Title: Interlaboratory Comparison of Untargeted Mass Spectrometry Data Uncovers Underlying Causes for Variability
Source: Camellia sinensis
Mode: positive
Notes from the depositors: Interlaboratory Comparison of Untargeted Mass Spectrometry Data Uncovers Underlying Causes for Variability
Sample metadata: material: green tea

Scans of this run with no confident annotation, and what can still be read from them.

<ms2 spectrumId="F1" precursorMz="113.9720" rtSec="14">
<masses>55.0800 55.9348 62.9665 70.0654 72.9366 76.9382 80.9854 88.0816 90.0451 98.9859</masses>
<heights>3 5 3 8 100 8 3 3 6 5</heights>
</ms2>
Reads as inorganic or metal-containing ion.

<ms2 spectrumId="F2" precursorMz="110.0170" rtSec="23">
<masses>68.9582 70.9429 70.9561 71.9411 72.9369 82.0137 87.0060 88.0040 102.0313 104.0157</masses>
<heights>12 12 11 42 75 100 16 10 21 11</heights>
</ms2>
Reads as inorganic or metal-containing ion. A better scan would help confirm this.

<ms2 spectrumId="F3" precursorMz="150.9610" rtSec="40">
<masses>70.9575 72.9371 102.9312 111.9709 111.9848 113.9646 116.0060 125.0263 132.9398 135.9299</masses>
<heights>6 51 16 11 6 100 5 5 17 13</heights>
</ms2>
Reads as inorganic or metal-containing ion.

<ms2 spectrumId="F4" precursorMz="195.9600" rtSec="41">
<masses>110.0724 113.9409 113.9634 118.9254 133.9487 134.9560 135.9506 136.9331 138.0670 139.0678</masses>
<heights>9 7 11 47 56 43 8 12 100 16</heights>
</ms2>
Reads as inorganic or metal-containing ion.

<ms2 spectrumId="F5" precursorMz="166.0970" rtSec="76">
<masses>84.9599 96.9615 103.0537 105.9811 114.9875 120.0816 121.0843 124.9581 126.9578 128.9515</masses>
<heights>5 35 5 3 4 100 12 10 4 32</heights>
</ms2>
Ion formula probably C8H12N3O+. A better scan would help confirm this.

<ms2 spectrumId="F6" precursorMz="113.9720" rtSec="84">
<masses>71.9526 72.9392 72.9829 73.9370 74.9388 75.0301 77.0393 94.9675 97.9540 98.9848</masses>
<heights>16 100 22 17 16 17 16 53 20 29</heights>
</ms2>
Reads as inorganic or metal-containing ion.

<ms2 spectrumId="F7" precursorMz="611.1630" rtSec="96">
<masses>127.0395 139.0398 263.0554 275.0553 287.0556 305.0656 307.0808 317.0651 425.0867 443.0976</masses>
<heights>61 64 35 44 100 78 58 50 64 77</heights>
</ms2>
Ion formula probably C27H31O16+. A better scan would help confirm this.
Fragment ions: 443.0976 C22H19O10+ loss of C5H12O6 | 317.0651 C16H13O7+ | 307.0808 C15H15O7+ | 305.0656 C15H13O7+ | 287.0556 C15H11O6+ | 275.0553 C14H11O6+ | 263.0554 C13H11O6+ | 139.0398 C7H7O3+ | 127.0395 C6H7O3+

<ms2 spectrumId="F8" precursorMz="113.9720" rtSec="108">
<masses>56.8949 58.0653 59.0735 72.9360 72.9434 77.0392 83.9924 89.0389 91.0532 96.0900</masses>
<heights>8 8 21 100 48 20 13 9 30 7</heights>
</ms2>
Reads as inorganic or metal-containing ion.

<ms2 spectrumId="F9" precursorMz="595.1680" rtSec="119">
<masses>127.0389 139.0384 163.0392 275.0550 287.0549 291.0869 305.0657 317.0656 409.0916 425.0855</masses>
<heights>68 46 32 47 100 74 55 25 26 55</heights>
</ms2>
Ion formula probably C27H31O15+.
Fragment ions: 317.0656 C16H13O7+ | 305.0657 C15H13O7+ | 291.0869 C15H15O6+ | 287.0549 C15H11O6+ | 275.0550 C14H11O6+ | 163.0392 C9H7O3+ | 139.0384 C7H7O3+ | 127.0389 C6H7O3+

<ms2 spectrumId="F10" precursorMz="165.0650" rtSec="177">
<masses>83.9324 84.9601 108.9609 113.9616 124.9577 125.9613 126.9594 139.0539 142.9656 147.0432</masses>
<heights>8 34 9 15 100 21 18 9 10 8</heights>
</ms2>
Reads as inorganic or metal-containing ion. A better scan would help confirm this.

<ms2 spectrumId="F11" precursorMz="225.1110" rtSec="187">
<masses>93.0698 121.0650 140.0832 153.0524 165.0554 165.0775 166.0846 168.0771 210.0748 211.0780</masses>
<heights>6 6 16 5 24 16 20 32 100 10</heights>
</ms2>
Ion formula probably C12H17O4+. A better scan would help confirm this.

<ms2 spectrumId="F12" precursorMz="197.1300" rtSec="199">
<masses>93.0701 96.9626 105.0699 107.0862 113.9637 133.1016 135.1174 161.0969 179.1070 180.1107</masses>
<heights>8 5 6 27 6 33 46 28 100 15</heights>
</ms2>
Ion formula probably C10H17N2O2+.

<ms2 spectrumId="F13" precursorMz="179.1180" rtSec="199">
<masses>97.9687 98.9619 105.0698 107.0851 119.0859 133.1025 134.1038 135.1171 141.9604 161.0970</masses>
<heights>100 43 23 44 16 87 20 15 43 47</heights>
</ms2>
Composition C10H15N2O+; not identified further.

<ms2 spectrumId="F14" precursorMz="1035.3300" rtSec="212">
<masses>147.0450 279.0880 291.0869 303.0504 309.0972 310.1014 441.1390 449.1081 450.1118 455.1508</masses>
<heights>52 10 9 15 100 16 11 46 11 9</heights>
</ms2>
Ion formula probably C48H59O25+.
Fragment ions: 449.1081 C21H21O11+ | 441.1390 C20H25O11+ | 309.0972 C15H17O7+ | 303.0504 C15H11O7+ | 291.0869 C15H15O6+ | 279.0880 C14H15O6+ | 147.0450 C9H7O2+

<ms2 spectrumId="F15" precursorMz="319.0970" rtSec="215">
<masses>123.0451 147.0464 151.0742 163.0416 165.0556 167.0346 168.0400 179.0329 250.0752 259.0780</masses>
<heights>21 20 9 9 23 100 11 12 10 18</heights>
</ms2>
Ion formula probably C20H15O4+. A better scan would help confirm this.
Fragment ions: 179.0329 C9H7O4+ loss of C11H8 | 167.0346 C8H7O4+ loss of C12H8 | 165.0556 C9H9O3+ loss of C11H6O | 123.0451 C7H7O2+ loss of C13H8O2

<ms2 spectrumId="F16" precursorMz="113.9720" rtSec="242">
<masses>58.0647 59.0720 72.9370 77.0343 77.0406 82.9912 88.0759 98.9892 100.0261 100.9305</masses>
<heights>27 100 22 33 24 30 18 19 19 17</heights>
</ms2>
Reads as inorganic or metal-containing ion. A better scan would help confirm this.

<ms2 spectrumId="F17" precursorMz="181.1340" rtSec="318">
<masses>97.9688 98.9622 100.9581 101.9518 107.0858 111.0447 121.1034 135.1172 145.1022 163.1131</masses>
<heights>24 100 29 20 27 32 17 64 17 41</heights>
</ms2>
Ion formula probably C10H17N2O+. This ion alone may not settle the call.

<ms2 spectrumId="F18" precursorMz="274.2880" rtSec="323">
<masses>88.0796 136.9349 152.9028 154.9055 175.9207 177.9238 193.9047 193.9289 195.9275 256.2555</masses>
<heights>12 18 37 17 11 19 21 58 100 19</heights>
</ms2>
Reads as inorganic or metal-containing ion.

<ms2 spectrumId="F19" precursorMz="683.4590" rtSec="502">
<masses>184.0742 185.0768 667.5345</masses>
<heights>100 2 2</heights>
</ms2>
Reads as siloxane background ion. A better scan would help confirm this.

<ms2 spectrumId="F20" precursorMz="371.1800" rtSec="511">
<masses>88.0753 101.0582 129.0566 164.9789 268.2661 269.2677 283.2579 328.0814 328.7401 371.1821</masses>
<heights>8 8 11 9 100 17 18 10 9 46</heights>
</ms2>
Reads as siloxane background ion. A better scan would help confirm this.

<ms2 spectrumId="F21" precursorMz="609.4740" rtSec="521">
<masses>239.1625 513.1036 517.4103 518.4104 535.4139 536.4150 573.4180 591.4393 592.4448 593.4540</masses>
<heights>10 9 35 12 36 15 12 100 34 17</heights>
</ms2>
Reads as siloxane background ion. A better scan would help confirm this.

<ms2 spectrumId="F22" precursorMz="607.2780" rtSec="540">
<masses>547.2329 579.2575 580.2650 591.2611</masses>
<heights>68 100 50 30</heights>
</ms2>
Reads as siloxane background ion. A better scan would help confirm this.

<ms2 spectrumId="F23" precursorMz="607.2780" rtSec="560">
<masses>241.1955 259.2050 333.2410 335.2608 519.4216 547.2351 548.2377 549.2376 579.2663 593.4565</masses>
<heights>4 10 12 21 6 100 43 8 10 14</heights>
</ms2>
Reads as siloxane background ion. A better scan would help confirm this.

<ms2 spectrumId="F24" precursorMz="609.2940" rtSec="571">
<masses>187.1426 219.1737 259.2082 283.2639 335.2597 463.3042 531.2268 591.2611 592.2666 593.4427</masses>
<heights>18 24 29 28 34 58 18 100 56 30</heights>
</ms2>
Reads as siloxane background ion. A better scan would help confirm this.

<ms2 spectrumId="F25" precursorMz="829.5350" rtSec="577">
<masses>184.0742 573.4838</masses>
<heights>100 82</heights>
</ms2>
Reads as siloxane background ion. A better scan would help confirm this.

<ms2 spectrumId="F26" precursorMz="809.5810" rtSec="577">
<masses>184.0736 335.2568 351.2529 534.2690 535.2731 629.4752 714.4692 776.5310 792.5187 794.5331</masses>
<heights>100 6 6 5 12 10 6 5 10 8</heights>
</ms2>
Ion formula probably C45H82N2O8P+.
Fragment ions: 184.0736 C5H15NO4P+

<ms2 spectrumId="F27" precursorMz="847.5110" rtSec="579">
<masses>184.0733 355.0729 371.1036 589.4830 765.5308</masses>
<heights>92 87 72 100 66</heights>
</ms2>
Reads as siloxane background ion. A better scan would help confirm this.

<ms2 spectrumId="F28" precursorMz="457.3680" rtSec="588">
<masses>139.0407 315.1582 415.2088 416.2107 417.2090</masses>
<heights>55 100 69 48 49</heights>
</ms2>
Ion formula probably C30H49O3+. A better scan would help confirm this.

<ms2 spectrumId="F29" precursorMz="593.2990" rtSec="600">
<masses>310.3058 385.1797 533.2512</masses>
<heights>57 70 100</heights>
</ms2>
Reads as siloxane background ion. A better scan would help confirm this.

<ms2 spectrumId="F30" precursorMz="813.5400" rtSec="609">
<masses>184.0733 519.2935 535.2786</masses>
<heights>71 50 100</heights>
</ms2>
Reads as siloxane background ion. A better scan would help confirm this.

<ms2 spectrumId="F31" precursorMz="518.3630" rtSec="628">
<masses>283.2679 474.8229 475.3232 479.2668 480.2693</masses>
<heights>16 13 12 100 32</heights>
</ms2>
Reads as siloxane background ion. A better scan would help confirm this.

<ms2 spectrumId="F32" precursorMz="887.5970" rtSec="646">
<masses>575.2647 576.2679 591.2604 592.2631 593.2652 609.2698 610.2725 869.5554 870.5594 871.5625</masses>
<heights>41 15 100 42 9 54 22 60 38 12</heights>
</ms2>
Reads as siloxane background ion. A better scan would help confirm this.

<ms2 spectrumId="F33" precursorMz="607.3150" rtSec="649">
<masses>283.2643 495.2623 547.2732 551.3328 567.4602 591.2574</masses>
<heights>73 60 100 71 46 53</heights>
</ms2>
Reads as siloxane background ion. A better scan would help confirm this.

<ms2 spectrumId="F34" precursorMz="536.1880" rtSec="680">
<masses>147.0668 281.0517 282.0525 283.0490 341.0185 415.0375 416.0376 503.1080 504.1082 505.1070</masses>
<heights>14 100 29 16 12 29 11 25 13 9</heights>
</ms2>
Reads as siloxane background ion.
